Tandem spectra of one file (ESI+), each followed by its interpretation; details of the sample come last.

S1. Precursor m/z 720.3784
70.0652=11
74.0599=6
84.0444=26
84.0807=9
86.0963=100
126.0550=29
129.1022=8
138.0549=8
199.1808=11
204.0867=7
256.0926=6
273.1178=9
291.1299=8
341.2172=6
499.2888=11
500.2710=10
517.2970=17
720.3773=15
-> C30H54N7O13+; most likely C30H53N7O13 as [M+H]+. No structure assigned. Likely class: Polypeptides. Eluted at 3.4 min.
Peak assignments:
  70.0652 = C4H8N+
  74.0599 = C3H8NO+
  84.0444 = C4H6NO+
  84.0807 = C5H10N+
  86.0963 = C5H12N+
  126.0550 = C6H8NO2+
  129.1022 = C6H13N2O+
  138.0549 = C7H8NO2+
  199.1808 = C11H23N2O+
  204.0867 = C8H14NO5+
  256.0926 = C10H14N3O5+
  273.1178 = C9H21O9+
  291.1299 = C10H19N4O6+
  720.3773 = C30H54N7O13+ (precursor)

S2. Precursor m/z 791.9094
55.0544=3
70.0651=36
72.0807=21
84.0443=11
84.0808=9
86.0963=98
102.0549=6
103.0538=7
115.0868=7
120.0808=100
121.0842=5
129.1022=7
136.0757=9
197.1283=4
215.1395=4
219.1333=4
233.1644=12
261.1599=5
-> Low-mass fragments fit 136.0757 C8H10NO+, 129.1022 C6H13N2O+, 120.0808 C8H10N+, 115.0868 C5H11N2O+, 103.0538 C8H7+, 102.0549 C4H8NO2+, 86.0963 C5H12N+, 84.0808 C5H10N+, 84.0443 C4H6NO+, 72.0807 C4H10N+, 70.0651 C4H8N+. Often a marker: 120.0808 (phenylalanine immonium), 86.0963 (leucine or isoleucine immonium), 70.0651 (proline immonium); isomers are possible. Eluted at 4.7 min.

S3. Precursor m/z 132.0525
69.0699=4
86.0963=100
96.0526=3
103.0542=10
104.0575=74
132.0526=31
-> Losses from the precursor: CO to 104.0575. Eluted at 4.4 min.

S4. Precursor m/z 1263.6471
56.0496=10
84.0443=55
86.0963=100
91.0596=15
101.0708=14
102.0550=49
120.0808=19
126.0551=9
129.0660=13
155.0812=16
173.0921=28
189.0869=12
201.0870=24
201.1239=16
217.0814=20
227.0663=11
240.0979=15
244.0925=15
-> Low-mass fragments fit 173.0921 C7H13N2O3+, 155.0812 C7H11N2O2+, 129.0660 C5H9N2O2+, 126.0551 C6H8NO2+, 120.0808 C8H10N+, 102.0550 C4H8NO2+, 101.0708 C4H9N2O+, 86.0963 C5H12N+, 84.0443 C4H6NO+, 56.0496 C3H6N+. Often a marker: 120.0808 (phenylalanine immonium), 86.0963 (leucine or isoleucine immonium), 84.0443 (glutamate or glutamine fragment); isomers are possible. Eluted at 4.9 min.

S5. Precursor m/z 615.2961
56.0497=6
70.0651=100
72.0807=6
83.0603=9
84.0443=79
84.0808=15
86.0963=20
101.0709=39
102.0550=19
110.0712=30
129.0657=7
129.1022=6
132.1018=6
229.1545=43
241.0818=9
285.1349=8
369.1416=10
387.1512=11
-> C26H43N6O11+; most likely C26H42N6O11 as [M+H]+. No structure assigned. Eluted at 3.5 min.
Peak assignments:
  56.0497 = C3H6N+
  70.0651 = C4H8N+
  72.0807 = C4H10N+
  83.0603 = C4H7N2+
  84.0443 = C4H6NO+
  84.0808 = C5H10N+
  86.0963 = C5H12N+
  101.0709 = C4H9N2O+
  102.0550 = C4H8NO2+
  110.0712 = C5H8N3+
  129.0657 = C5H9N2O2+
  129.1022 = C6H13N2O+
  132.1018 = C6H14NO2+
  229.1545 = C11H21N2O3+
  241.0818 = C10H13N2O5+
  285.1349 = C15H17N4O2+
  387.1512 = C15H23N4O8+

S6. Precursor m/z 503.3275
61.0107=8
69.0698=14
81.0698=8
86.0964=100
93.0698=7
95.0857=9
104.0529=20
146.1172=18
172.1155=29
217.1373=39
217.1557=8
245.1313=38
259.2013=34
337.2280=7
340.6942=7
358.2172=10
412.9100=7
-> Best ion formula, uncertain: C24H47N4O5S+. Eluted at 5.3 min.
Peak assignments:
  61.0107 = C2H5S+
  69.0698 = C5H9+
  81.0698 = C6H9+
  86.0964 = C5H12N+
  93.0698 = C7H9+
  95.0857 = C7H11+
  104.0529 = C4H10NS+
  146.1172 = C7H16NO2+
  172.1155 = C9H18NS+
  217.1373 = C10H21N2OS+
  245.1313 = C11H21N2O2S+
  259.2013 = C13H27N2O3+

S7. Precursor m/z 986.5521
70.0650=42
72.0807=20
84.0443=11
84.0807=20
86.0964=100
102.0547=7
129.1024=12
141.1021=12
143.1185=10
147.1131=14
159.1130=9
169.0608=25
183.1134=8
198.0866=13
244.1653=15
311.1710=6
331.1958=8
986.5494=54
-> Low-mass fragments fit 169.0608 C7H9N2O3+, 159.1130 C7H15N2O2+, 147.1131 C6H15N2O2+, 141.1021 C7H13N2O+, 129.1024 C6H13N2O+, 102.0547 C4H8NO2+, 86.0964 C5H12N+, 84.0807 C5H10N+, 84.0443 C4H6NO+, 72.0807 C4H10N+, 70.0650 C4H8N+. Often a marker: 86.0964 (leucine or isoleucine immonium), 84.0807 (lysine or pipecolate immonium), 70.0650 (proline immonium); isomers are possible. Eluted at 3.9 min.

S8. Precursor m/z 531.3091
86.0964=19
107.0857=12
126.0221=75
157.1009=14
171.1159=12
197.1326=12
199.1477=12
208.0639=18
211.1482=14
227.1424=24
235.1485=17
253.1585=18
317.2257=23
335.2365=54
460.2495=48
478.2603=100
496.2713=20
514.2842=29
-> C26H47N2O7S+; most likely C26H43NO7S as [M+NH4]+. No structure assigned. Likely class: Steroids and steroid derivatives. Eluted at 4.8 min.
Possible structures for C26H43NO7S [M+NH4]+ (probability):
  7-oxo-taurodeoxycholate, CC(CCC(=O)NCCS(=O)(=O)O)C1CCC2C3C(=O)CC4CC(O)CCC4(C)C3CC(O)C12C (0.30)
  something else (0.70)
Peak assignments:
  86.0964 = C5H12N+
  107.0857 = C8H11+
  126.0221 = C2H8NO3S+
  157.1009 = C12H13+
  171.1159 = C13H15+
  197.1326 = C15H17+
  199.1477 = C15H19+
  208.0639 = C7H14NO4S+
  211.1482 = C16H19+
  227.1424 = C16H19O+
  235.1485 = C18H19+
  460.2495 = C23H40O7S+•
  478.2603 = C26H40NO5S+ (loss of 2 H2O + NH3)
  496.2713 = C26H42NO6S+ (loss of H2O + NH3)
  514.2842 = C26H44NO7S+ (loss of NH3)

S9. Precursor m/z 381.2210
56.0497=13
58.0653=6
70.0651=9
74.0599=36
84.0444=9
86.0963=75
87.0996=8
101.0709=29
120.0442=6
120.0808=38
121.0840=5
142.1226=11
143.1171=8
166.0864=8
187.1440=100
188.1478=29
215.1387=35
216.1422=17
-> Best ion formula, uncertain: C19H30N3O5+. The selected precursor is its M+1 isotope peak. Eluted at 4.2 min.

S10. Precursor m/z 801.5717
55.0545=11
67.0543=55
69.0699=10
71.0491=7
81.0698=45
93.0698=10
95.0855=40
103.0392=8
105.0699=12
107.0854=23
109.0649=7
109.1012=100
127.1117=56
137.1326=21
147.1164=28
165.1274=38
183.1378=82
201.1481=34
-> Low-mass fragments fit 165.1274 C11H17O+, 147.1164 C11H15+, 137.1326 C10H17+, 127.1117 C8H15O+, 109.1012 C8H13+, 109.0649 C7H9O+, 107.0854 C8H11+, 105.0699 C8H9+, 103.0392 C4H7O3+, 95.0855 C7H11+, 93.0698 C7H9+, 81.0698 C6H9+, 71.0491 C4H7O+, 69.0699 C5H9+, 67.0543 C5H7+, 55.0545 C4H7+. Eluted at 8.8 min.

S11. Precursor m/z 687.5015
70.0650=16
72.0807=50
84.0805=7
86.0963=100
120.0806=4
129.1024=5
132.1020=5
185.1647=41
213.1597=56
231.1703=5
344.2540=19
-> Best ion formula, uncertain: C34H67N6O8+. Another ion of the same compound would help confirm this. Eluted at 4.2 min.
Peak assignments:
  70.0650 = C4H8N+
  72.0807 = C4H10N+
  84.0805 = C5H10N+
  86.0963 = C5H12N+
  129.1024 = C6H13N2O+
  132.1020 = C6H14NO2+
  185.1647 = C10H21N2O+
  213.1597 = C11H21N2O2+
  231.1703 = C11H23N2O3+
  344.2540 = C17H34N3O4+

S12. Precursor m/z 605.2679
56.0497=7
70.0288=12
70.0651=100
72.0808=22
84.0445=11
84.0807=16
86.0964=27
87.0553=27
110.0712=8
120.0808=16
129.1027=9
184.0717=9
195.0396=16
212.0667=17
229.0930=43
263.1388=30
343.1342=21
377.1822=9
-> C26H37N8O9+; most likely C26H36N8O9 as [M+H]+. No structure assigned. Eluted at 3.7 min.
Possible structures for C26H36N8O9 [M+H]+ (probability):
  NC(=O)CC(N)C(=O)NC(CC(N)=O)C(=O)NC(CC(N)=O)C(=O)N1CCCC1C(=O)NC(Cc1ccccc1)C(=O)O (in silico) (0.22)
  something else (0.78)
Peak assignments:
  56.0497 = C3H6N+
  70.0288 = C3H4NO+
  70.0651 = C4H8N+
  72.0808 = C4H10N+
  84.0445 = C4H6NO+
  84.0807 = C5H10N+
  86.0964 = C5H12N+
  87.0553 = C3H7N2O+
  110.0712 = C5H8N3+
  120.0808 = C8H10N+
  129.1027 = C6H13N2O+
  184.0717 = C7H10N3O3+
  195.0396 = C8H7N2O4+
  212.0667 = C8H10N3O4+
  229.0930 = C8H13N4O4+
  263.1388 = C14H19N2O3+

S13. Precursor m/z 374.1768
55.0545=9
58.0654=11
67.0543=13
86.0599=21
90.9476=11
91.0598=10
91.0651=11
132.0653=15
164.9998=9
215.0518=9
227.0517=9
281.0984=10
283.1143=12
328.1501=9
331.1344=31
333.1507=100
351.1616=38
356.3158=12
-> Reads as iron adduct ion (FeC17H35N2OCl+). Eluted at 7.3 min.

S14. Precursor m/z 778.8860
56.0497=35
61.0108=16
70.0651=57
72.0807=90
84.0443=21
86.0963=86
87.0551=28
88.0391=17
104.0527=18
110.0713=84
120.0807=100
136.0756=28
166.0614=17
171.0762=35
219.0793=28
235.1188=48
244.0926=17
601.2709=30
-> Low-mass fragments fit 171.0762 C7H11N2O3+, 136.0756 C8H10NO+, 120.0807 C8H10N+, 110.0713 C5H8N3+, 88.0391 C3H6NO2+, 87.0551 C3H7N2O+, 86.0963 C5H12N+, 84.0443 C4H6NO+, 72.0807 C4H10N+, 70.0651 C4H8N+, 56.0497 C3H6N+. Often a marker: 136.0756 (tyrosine immonium), 120.0807 (phenylalanine immonium), 110.0713 (histidine immonium); isomers are possible. Eluted at 4.6 min.

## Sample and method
Species: Mus musculus
MS platform: Q Exactive
Extract: 70% methanol
Genotype: heterozygous Baat knockout
Material: feces
Data set: BAAT knockout mouse metabolome
